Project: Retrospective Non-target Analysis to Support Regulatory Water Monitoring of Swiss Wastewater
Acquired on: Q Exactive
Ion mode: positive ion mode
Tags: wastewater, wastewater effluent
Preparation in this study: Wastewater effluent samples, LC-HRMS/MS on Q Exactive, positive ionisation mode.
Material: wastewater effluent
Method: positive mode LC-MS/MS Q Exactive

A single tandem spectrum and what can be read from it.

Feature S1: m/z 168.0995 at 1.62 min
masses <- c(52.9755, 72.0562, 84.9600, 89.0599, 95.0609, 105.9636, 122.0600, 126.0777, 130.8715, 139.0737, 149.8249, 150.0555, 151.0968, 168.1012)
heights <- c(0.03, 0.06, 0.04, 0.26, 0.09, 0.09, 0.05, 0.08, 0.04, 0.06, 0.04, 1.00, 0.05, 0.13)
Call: Best ion formula, uncertain: C5H10N7+. The call may need more than this one scan. Some main peaks are unassigned, so the spectrum may be mixed.
